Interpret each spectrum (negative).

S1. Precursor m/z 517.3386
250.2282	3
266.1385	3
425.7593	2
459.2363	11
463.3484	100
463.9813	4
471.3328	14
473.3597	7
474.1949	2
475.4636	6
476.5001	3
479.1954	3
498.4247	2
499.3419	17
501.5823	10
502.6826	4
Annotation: Ion formula probably C27H49O9-. Much of the strong signal is not assigned to this ion. The spectrum may be mixed. Eluted at 102.4 min. Energy setting: 35.

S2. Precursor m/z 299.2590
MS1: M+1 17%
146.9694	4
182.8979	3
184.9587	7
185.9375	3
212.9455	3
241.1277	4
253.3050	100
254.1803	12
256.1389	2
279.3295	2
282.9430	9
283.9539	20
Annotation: Ion formula probably C18H35O3-. Much of the strong signal is not assigned to this ion. Eluted at 102.7 min. Energy setting: 35.

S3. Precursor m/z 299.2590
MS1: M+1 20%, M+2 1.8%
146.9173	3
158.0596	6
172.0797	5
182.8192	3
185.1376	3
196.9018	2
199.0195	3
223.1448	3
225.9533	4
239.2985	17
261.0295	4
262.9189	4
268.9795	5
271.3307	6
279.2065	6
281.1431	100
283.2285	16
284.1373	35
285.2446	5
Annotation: Ion formula probably C18H35O3-. Much of the strong signal is not assigned to this ion. Eluted at 102.8 min. Energy setting: 35.

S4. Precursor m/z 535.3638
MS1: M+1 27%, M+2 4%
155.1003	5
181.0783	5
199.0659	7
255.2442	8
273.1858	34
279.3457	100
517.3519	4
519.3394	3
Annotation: Ion formula probably C31H51O7-. Much of the strong signal is not assigned to this ion. Eluted at 102.8 min. Energy setting: 35.

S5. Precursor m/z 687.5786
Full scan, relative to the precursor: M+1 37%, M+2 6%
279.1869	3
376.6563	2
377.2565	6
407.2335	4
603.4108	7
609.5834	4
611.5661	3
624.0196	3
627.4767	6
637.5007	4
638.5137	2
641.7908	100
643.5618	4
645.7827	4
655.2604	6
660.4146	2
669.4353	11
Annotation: Ion formula probably C40H79O8-. A better scan would help confirm this. Much of the strong signal is not assigned to this ion. Eluted at 102.9 min. Energy setting: 35.

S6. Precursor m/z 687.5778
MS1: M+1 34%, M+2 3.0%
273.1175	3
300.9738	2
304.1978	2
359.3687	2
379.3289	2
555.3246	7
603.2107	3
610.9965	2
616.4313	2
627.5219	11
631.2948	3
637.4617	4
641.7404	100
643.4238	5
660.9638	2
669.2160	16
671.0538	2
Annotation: Ion formula probably C40H79O8-. Much of the strong signal is not assigned to this ion. Eluted at 102.9 min. Energy setting: 35.

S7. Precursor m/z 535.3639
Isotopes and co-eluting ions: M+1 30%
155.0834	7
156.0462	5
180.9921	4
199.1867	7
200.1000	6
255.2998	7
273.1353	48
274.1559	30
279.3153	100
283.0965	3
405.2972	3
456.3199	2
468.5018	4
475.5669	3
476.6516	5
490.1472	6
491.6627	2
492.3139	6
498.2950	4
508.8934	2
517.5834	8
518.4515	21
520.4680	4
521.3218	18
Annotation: Ion formula probably C31H51O7-. Much of the strong signal is not assigned to this ion. Eluted at 102.9 min. Energy setting: 35.

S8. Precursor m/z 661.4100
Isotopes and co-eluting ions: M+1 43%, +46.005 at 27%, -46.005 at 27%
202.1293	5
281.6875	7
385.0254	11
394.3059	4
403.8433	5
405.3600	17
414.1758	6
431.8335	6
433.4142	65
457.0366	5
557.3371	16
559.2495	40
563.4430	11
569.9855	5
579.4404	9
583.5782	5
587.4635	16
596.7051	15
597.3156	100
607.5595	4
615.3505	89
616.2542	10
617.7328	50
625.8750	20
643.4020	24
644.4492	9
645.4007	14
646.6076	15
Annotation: Ion formula probably C41H57O7-. A better scan would help confirm this. Much of the strong signal is not assigned to this ion. Eluted at 103.7 min. Energy setting: 35.

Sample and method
Listed for the study as a whole: Petroselinum crispum, blank sample
Mass spectrometer: LTQ-FT (Thermo Fisher Scientific)
This injection: tissue: shoot; organism: Petroselinum crispum; treatment: cultivation shelf grown, 34S labeled; cultivar: Paramount
Study: LC-MS analysis of parsley
